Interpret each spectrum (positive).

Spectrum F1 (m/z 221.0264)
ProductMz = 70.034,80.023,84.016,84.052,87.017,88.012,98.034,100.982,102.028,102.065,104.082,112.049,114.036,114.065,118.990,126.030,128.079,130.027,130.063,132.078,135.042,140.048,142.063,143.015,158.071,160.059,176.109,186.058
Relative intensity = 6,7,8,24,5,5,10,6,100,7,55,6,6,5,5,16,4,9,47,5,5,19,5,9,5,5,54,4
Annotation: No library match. No formula scored well. By mass alone: 98.034 C3H4N3O+. Eluted at 0.3 min.

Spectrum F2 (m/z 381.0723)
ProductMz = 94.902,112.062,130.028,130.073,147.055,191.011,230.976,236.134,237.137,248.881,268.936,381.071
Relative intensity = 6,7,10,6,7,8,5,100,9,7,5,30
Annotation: Reads as inorganic or metal-containing ion. This scan alone may not settle the call. Eluted at 0.3 min.

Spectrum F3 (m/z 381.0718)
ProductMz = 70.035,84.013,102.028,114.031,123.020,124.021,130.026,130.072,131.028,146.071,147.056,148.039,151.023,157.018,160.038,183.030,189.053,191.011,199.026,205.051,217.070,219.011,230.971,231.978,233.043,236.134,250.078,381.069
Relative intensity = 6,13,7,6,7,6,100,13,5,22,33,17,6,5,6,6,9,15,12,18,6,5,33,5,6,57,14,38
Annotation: Reads as inorganic or metal-containing ion. This scan alone may not settle the call. Eluted at 0.3 min.

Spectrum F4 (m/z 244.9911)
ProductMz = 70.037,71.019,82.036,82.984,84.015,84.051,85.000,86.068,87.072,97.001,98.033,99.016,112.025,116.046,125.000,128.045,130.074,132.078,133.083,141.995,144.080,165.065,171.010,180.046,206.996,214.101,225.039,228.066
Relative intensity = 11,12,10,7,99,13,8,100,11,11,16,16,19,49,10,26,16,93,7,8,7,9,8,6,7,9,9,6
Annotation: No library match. No formula scored well. Eluted at 0.5 min.

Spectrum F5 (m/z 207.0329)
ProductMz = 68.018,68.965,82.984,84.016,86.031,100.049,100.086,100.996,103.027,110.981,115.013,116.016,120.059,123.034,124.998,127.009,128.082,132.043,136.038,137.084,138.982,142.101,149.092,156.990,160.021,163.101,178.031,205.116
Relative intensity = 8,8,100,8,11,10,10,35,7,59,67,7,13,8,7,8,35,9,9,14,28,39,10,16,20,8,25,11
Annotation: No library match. No formula scored well. Eluted at 0.5 min.

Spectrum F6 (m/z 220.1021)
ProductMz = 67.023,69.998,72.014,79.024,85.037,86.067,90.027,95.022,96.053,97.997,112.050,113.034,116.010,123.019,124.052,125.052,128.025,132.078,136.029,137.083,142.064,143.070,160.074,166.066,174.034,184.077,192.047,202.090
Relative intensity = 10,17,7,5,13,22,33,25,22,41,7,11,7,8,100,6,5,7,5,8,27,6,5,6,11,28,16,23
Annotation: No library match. No formula scored well. Losses from the precursor: H2O to 202.090. By mass alone: 113.034 C4H5N2O2+, 112.050 C4H6N3O+. Eluted at 0.6 min.

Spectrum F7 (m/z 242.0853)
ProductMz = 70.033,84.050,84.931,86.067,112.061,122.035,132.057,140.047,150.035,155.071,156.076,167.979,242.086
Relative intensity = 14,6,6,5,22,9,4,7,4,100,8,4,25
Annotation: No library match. Formula candidates: C11H16NO3S+, score 0.10. By mass alone: 155.071 C8H11O3+. Eluted at 0.7 min.

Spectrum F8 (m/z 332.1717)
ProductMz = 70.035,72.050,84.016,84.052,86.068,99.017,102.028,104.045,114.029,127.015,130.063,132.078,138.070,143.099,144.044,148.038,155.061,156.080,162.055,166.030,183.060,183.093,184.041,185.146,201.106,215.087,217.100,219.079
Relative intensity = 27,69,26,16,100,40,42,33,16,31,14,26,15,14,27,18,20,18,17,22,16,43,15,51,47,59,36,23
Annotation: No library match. No formula scored well. By mass alone: 156.080 C11H10N+. Eluted at 0.9 min.

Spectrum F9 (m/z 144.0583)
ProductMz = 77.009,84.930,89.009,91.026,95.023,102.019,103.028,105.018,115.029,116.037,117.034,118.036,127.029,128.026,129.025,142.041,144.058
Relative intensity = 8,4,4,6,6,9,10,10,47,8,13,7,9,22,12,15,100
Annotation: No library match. No formula scored well. Eluted at 1.6 min.

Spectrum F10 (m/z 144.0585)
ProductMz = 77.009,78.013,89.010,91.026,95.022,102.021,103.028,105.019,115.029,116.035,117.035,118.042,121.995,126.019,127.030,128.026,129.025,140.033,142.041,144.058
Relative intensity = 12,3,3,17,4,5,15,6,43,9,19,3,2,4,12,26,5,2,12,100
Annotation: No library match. No formula scored well. Eluted at 1.6 min.

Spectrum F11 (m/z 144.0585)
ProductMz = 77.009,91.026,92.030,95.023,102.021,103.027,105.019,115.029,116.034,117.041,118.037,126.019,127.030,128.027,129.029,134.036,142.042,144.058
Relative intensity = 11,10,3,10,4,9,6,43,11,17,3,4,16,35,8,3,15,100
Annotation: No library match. No formula scored well. Eluted at 1.6 min.

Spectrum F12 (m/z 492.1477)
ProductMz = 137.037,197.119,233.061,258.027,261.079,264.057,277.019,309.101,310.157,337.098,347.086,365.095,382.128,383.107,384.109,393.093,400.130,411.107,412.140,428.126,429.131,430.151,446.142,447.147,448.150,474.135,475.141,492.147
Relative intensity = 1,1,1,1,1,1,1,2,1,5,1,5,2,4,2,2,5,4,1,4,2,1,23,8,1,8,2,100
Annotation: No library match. No formula scored well. Losses from the precursor: H2O to 474.135, CH2O2 to 446.142. Eluted at 1.7 min.

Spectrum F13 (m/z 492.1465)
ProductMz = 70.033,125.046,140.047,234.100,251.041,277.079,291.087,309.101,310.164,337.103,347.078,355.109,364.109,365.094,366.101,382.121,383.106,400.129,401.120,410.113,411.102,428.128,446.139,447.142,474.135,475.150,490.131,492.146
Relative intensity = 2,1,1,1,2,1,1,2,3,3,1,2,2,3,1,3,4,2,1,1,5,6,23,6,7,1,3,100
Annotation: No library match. No formula scored well. Losses from the precursor: H2O to 474.135, CH2O2 to 446.139, CH2O2 + H2O to 428.128. Eluted at 1.8 min.

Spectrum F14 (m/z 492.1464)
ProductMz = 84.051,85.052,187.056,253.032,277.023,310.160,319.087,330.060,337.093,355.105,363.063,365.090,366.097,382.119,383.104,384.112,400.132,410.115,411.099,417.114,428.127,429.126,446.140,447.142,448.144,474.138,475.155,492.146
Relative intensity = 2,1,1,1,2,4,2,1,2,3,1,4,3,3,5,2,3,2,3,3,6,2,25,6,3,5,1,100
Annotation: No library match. No formula scored well. Losses from the precursor: CH2O2 to 446.140, CH2O2 + H2O to 428.127, C2H5NO2 to 417.114. Eluted at 1.8 min.

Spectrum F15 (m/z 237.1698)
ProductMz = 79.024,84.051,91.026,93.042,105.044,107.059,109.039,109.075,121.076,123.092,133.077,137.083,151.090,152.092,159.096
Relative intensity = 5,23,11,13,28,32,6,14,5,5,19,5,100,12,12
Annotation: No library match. No formula scored well. By mass alone: 123.092 C7H11N2+, 121.076 C7H9N2+, 109.075 C6H9N2+, 109.039 C5H5N2O+. Eluted at 2.0 min.

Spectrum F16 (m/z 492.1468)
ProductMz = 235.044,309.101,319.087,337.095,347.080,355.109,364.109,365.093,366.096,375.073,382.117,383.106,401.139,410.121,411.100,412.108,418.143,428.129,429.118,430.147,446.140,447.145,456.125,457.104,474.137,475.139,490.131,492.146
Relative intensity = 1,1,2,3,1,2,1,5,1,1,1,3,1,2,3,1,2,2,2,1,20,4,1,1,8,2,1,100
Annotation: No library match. Formula candidates: C25H27NNaO6S+, score 0.30. Losses from the precursor: H2O to 474.137, CH2O2 to 446.140, CH2O2 + H2O to 428.129. Eluted at 2.1 min.

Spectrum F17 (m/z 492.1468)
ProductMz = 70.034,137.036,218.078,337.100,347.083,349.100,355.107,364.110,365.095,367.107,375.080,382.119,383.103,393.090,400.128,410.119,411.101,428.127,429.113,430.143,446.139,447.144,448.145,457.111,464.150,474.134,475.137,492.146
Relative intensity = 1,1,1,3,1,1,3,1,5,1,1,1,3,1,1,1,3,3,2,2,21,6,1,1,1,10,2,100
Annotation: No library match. Formula candidates: C30H22NO6+, score 0.84. Under C30H22NO6+: main product ions: 474.134 C30H20NO5+, 464.150 C29H22NO5+, 446.139 C29H20NO4+, 430.143 C29H20NO3+, 429.113 C29H17O4+, 428.127 C29H18NO3+, 411.101 C29H15O3+, 410.119 C29H16NO2+. Losses from the precursor: H2O to 474.134, CH2O2 to 446.139. Eluted at 2.1 min.

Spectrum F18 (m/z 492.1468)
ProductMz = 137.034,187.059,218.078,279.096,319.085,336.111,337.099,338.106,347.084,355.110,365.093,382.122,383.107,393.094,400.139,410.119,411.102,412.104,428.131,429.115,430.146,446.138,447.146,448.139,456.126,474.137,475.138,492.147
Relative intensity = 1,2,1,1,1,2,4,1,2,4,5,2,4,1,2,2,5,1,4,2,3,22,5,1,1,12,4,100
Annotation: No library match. Formula candidates: C25H27NNaO6S+, score 0.28. Losses from the precursor: H2O to 474.137, CH2O2 + H2O to 428.131. Eluted at 2.2 min.

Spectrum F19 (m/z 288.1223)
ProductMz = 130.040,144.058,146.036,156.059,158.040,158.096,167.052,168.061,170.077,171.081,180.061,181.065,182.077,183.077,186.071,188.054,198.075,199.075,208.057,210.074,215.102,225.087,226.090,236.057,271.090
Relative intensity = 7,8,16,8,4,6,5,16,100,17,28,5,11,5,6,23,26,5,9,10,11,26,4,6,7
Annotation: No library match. No formula scored well. By mass alone: 158.096 C11H12N+, 130.040 C7H4N3+. Eluted at 2.3 min.

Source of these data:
Organism: Macrotyphula juncae
Instrument: impact HD
Sample: material: mushroom fruiting body tissue; setting: wild collected, mushroom festival, rural; extract: methanol
Dataset: Mount Pisgah Mushrooms 2019 Samples
